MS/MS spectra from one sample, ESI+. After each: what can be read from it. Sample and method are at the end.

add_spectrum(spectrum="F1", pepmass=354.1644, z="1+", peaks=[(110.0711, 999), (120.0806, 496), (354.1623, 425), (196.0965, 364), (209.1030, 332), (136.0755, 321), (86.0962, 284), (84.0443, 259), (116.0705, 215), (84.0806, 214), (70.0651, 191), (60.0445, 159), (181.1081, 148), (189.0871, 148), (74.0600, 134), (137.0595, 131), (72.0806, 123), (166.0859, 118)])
Tentative composition C16H24N3O6+. This scan alone may not settle the call. (p = 0.67). RT = 1.2 min.
Ranked candidates for C16H23N3O6 [M+H]+: Ser-Thr-Phe, CC(O)C(NC(=O)C(N)CO)C(=O)NC(Cc1ccccc1)C(=O)O (45%); other (55%)
Peak assignments: m/z 354.1623 C16H24N3O6+ precursor; m/z 196.0965 C10H14NO3+; m/z 189.0871 C7H13N2O4+; m/z 166.0859 C9H12NO2+; m/z 137.0595 C8H9O2+; m/z 136.0755 C8H10NO+; m/z 120.0806 C8H10N+; m/z 116.0705 C5H10NO2+; m/z 110.0711 C5H8N3+; m/z 86.0962 C5H12N+; m/z 84.0806 C5H10N+; m/z 84.0443 C4H6NO+; m/z 74.0600 C3H8NO+; m/z 72.0806 C4H10N+; m/z 70.0651 C4H8N+; m/z 60.0445 C2H6NO+

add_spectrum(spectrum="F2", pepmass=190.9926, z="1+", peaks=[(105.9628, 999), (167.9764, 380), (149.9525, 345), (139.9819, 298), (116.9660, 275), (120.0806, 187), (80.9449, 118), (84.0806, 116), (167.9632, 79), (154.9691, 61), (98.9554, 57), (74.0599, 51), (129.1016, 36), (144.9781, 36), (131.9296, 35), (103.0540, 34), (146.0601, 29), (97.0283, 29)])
Likely inorganic or metal-containing ion. (p = 0.80). RT = 1.2 min

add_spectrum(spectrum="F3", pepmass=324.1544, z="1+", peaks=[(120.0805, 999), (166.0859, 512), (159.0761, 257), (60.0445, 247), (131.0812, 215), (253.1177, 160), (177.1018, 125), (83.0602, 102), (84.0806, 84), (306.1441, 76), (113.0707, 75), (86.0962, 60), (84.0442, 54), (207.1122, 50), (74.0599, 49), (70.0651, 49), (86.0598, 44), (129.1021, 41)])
[M+H]+ of C15H21N3O5; probably Ala-Ser-Phe, CC(N)C(=O)NC(CO)C(=O)NC(Cc1ccccc1)C(=O)O or a near isomer. Likely class: Polypeptides. (p = 0.77). RT = 1.1 min.
Ranked candidates for C15H21N3O5 [M+H]+: Ala-Ser-Phe, CC(N)C(=O)NC(CO)C(=O)NC(Cc1ccccc1)C(=O)O (77%); other (23%)
Peak assignments: m/z 306.1441 C15H20N3O4+; m/z 253.1177 C12H17N2O4+; m/z 207.1122 C11H15N2O2+; m/z 177.1018 C10H13N2O+; m/z 166.0859 C9H12NO2+; m/z 159.0761 C6H11N2O3+; m/z 131.0812 C5H11N2O2+; m/z 129.1021 C6H13N2O+; m/z 120.0805 C8H10N+; m/z 113.0707 C5H9N2O+; m/z 86.0962 C5H12N+; m/z 86.0598 C4H8NO+; m/z 84.0806 C5H10N+; m/z 84.0442 C4H6NO+; m/z 83.0602 C4H7N2+; m/z 74.0599 C3H8NO+; m/z 70.0651 C4H8N+; m/z 60.0445 C2H6NO+

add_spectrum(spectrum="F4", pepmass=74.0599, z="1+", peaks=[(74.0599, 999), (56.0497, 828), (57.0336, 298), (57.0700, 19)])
[M+H]+ of C3H7NO; best candidate, uncertain: Aminoacetone, CC(=O)CN. (p = 0.52). RT = 1.1 min.
Ranked candidates for C3H7NO [M+H]+: Aminoacetone, CC(=O)CN (52%); other (48%)
Peak assignments: m/z 74.0599 C3H8NO+ precursor; m/z 57.0336 C3H5O+; m/z 56.0497 C3H6N+

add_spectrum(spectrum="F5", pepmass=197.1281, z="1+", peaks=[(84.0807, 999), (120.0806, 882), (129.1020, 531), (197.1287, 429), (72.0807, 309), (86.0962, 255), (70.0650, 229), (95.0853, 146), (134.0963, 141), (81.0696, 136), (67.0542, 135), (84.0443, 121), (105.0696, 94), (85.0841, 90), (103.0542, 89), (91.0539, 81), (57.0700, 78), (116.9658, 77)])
Tentative composition C10H17N2O2+. (p = 0.69). RT = 1.2 min.
Peak assignments: m/z 197.1287 C10H17N2O2+ precursor; m/z 134.0963 C9H12N+; m/z 129.1020 C6H13N2O+; m/z 120.0806 C8H10N+; m/z 105.0696 C8H9+; m/z 103.0542 C8H7+; m/z 95.0853 C7H11+; m/z 91.0539 C7H7+; m/z 86.0962 C5H12N+; m/z 84.0807 C5H10N+; m/z 84.0443 C4H6NO+; m/z 81.0696 C6H9+; m/z 72.0807 C4H10N+; m/z 70.0650 C4H8N+; m/z 67.0542 C5H7+; m/z 57.0700 C4H9+

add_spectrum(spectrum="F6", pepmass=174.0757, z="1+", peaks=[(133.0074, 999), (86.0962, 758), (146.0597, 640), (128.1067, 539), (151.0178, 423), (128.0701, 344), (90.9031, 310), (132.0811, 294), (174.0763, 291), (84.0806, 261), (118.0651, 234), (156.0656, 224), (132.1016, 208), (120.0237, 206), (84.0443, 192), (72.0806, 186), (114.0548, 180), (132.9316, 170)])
Tentative composition C7H12NO4+. RT = 1.1 min

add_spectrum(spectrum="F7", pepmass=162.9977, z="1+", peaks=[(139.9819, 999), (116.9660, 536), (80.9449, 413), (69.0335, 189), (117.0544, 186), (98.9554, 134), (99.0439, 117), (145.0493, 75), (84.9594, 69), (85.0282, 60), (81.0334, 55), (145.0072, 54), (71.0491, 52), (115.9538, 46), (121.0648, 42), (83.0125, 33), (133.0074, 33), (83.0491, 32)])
No confident match or formula. RT = 1.1 min

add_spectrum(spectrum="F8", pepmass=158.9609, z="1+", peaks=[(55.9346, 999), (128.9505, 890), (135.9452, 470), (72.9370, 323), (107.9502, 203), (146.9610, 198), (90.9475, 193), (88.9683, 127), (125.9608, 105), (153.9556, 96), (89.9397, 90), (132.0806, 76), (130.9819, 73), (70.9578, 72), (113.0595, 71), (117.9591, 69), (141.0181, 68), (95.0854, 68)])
Likely inorganic or metal-containing ion. (p = 0.80). RT = 1.1 min

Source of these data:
Organism or sample type: Mus musculus
Mass spectrometer: Q Exactive
Method: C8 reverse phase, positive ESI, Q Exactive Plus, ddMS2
Material: stomach tissue
Project: Mice GIMap Stomach Positive
Accession: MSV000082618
